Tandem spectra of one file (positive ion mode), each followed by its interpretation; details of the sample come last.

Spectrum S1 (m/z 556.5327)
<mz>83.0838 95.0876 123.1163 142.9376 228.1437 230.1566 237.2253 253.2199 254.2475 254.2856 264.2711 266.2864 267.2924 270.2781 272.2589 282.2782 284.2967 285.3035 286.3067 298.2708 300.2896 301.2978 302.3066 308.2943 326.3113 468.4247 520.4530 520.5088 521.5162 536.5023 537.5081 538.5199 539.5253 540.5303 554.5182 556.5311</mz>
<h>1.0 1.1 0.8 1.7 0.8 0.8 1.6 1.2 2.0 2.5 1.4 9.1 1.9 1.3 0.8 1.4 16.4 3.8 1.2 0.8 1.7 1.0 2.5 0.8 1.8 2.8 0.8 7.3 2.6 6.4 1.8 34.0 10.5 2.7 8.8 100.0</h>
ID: Probably Cer 34:0;O3, C34H69NO4, as [M+H]+. Elutes at 793 s.

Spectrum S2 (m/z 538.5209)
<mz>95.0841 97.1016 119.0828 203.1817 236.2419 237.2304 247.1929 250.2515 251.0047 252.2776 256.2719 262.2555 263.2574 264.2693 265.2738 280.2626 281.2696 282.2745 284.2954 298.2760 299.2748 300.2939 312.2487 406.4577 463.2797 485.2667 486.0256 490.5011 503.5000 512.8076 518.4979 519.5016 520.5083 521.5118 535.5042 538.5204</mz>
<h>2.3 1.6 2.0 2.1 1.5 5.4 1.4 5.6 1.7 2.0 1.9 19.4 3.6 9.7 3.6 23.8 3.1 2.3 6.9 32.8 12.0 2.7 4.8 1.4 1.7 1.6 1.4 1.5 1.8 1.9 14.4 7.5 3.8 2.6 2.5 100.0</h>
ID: Composition C34H68NO3+; not identified further. A better scan would help confirm this. Elutes at 793 s.

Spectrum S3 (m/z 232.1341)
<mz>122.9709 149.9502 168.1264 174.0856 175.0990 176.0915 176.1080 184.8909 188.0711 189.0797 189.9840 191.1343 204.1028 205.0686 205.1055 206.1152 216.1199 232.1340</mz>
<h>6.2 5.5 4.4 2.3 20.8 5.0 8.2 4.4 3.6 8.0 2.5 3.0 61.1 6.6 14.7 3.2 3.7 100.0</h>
<ion>"" "" "" "" "C11H13NO+•" "" "" "" "C11H10NO2+" "" "" "" "C12H14NO2+" "" "" "" "" "C14H18NO2+ (precursor)"</ion>
ID: C14H18NO2+; most likely C14H17NO2 as [M+H]+. No structure assigned. A better scan would help confirm this. Elutes at 794 s.
Possible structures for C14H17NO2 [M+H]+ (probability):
- 0.20 7-Diethylamino-4-methylcoumarin, CCN(CC)c1ccc2c(C)cc(=O)oc2c1
- 0.80 not listed

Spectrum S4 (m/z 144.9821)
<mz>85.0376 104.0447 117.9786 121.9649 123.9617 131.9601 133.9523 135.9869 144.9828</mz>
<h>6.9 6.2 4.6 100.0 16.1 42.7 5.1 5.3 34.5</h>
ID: Reads as inorganic or metal-containing ion. Elutes at 794 s.

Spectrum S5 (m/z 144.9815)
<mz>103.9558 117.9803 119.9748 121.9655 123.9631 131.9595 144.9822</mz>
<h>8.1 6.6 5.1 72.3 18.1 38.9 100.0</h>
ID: Reads as inorganic or metal-containing ion. Elutes at 795 s.

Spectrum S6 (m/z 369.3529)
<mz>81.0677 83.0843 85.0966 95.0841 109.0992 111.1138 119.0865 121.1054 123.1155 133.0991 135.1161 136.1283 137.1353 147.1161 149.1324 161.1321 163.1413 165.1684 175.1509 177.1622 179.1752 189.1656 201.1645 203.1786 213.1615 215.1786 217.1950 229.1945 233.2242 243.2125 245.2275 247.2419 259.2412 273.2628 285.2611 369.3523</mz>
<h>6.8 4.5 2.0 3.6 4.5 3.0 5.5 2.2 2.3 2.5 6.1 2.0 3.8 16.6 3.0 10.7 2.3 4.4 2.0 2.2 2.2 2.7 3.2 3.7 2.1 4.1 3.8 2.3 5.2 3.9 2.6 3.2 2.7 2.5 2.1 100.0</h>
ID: Composition C27H45+; not identified further. A better scan would help confirm this. Elutes at 796 s.

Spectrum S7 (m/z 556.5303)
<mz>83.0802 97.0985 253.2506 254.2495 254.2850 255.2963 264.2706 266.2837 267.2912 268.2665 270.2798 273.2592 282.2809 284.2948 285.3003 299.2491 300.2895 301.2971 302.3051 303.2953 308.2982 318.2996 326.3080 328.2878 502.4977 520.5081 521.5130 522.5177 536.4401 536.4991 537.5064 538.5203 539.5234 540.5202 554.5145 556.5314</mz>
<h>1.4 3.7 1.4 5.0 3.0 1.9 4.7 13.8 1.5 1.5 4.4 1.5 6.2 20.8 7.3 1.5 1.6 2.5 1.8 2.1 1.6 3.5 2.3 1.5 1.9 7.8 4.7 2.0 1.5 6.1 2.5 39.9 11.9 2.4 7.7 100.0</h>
<ion>"" "" "" "" "C17H36N+" "" "" "C18H36N+" "" "" "C17H36NO+" "" "" "C18H38NO+" "" "" "C18H38NO2+" "" "C18H40NO2+" "" "" "C18H40NO3+" "" "" "C34H64NO+" "C34H66NO2+" "" "" "" "" "" "C34H68NO3+" "" "" "" "C34H70NO4+ (precursor)"</ion>
ID: Probably Cer 34:0;O3, C34H69NO4, as [M+H]+. Elutes at 796 s.

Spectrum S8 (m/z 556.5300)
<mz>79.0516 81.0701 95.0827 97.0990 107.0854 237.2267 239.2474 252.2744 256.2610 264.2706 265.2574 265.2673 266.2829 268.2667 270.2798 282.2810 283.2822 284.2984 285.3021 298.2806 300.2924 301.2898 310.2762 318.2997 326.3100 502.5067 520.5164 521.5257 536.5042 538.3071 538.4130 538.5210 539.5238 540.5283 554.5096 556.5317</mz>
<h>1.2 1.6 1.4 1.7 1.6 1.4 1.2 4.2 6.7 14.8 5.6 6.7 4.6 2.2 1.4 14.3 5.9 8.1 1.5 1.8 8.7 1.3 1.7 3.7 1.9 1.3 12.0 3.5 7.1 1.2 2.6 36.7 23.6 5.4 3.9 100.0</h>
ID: Composition C34H70NO4+; not identified further. A better scan would help confirm this. Elutes at 798 s.

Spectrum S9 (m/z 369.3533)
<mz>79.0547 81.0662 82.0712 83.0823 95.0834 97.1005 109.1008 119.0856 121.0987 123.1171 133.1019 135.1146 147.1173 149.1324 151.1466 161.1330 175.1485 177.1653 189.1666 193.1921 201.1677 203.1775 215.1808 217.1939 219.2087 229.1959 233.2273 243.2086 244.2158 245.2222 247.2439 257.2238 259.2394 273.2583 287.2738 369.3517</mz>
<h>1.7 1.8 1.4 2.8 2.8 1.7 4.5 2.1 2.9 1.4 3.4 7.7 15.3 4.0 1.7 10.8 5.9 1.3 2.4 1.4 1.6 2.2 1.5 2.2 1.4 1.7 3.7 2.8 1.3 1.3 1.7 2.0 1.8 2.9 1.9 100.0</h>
<ion>"C6H7+" "" "" "" "" "C7H13+" "C8H13+" "C9H11+" "" "C9H15+" "C10H13+" "" "C11H15+" "C11H17+" "" "C12H17+" "C13H19+" "" "" "" "" "" "" "C16H25+" "" "C17H25+" "C17H29+" "" "" "" "" "" "" "C20H33+" "C21H35+" "C27H45+ (precursor)"</ion>
ID: [M+H-H2O]+ of C27H46O; best candidate, uncertain: Cholesterol, CC(C)CCCC(C)C1CCC2C3CC=C4CC(O)CCC4(C)C3CCC12C. Likely class: Steroids and steroid derivatives. Elutes at 799 s.
Possible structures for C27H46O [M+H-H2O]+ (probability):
- 0.60 Cholesterol, CC(C)CCCC(C)C1CCC2C3CC=C4CC(O)CCC4(C)C3CCC12C
- 0.40 not listed

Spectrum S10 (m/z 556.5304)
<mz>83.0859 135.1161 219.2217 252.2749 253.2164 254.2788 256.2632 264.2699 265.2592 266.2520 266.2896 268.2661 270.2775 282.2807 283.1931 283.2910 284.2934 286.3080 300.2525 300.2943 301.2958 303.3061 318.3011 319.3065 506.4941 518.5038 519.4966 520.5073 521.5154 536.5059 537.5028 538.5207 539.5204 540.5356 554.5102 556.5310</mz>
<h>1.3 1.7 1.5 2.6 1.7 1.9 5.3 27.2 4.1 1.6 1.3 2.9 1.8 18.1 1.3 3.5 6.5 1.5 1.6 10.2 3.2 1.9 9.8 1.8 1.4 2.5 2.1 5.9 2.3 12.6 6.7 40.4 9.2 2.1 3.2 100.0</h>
<ion>"" "C10H15+" "" "" "C16H29O2+" "" "C16H34NO+" "C18H34N+" "" "" "" "" "C17H36NO+" "" "" "" "C18H38NO+" "" "" "" "" "C22H39+" "C18H40NO3+" "" "" "" "" "C34H66NO2+" "" "" "" "C34H68NO3+" "" "" "" "C34H70NO4+ (precursor)"</ion>
ID: Tentatively the lipid Cer 34:0;O3 (C34H69NO4, [M+H]+). Elutes at 799 s.

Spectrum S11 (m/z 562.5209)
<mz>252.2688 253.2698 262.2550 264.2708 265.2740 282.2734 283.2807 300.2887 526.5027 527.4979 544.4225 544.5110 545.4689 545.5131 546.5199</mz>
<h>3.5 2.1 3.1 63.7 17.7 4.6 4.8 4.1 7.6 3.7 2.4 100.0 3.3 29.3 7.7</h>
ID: Composition C36H68NO3+; not identified further. A better scan would help confirm this. Elutes at 799 s.

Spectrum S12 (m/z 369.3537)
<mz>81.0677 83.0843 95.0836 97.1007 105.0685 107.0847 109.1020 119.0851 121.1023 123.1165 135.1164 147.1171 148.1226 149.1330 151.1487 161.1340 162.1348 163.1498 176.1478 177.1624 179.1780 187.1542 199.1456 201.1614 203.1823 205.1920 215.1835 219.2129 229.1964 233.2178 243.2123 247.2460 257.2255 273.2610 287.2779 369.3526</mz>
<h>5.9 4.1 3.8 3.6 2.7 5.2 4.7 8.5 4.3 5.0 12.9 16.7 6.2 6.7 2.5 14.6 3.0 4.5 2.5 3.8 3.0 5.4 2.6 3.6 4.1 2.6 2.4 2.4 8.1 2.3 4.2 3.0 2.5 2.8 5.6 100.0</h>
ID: Composition C27H45+; not identified further. Elutes at 800 s.

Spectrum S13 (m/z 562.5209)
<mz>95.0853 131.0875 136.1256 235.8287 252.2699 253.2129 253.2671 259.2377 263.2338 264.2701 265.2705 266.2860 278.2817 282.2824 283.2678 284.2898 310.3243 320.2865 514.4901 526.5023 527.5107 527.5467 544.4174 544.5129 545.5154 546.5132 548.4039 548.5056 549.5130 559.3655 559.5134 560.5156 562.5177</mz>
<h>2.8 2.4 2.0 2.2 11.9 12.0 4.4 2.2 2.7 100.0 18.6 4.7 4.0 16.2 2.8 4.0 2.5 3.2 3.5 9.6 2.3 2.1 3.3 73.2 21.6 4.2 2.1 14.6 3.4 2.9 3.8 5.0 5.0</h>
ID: Composition C36H68NO3+; not identified further. A better scan would help confirm this. Elutes at 802 s.

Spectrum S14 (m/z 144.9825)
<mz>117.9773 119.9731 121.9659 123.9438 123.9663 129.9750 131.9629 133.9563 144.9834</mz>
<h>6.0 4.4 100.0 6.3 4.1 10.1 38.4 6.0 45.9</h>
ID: Reads as inorganic or metal-containing ion. Elutes at 804 s.

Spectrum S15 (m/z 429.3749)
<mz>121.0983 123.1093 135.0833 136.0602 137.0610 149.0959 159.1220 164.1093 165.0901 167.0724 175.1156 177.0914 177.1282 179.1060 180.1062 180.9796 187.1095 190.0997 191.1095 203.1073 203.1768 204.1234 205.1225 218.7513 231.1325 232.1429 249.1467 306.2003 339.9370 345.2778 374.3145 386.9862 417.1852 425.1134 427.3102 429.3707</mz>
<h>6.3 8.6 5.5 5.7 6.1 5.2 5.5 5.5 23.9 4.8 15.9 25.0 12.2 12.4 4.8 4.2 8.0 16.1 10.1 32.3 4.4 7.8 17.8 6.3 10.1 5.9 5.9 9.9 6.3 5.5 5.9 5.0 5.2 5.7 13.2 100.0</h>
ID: Best ion formula, uncertain: C29H49O2+. Elutes at 805 s.

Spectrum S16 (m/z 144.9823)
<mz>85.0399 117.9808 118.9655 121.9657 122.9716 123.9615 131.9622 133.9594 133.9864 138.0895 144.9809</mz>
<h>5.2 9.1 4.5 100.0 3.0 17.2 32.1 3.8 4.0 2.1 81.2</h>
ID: Reads as inorganic or metal-containing ion. Elutes at 805 s.

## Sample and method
Source: Mus musculus
Acquired on: maXis
Study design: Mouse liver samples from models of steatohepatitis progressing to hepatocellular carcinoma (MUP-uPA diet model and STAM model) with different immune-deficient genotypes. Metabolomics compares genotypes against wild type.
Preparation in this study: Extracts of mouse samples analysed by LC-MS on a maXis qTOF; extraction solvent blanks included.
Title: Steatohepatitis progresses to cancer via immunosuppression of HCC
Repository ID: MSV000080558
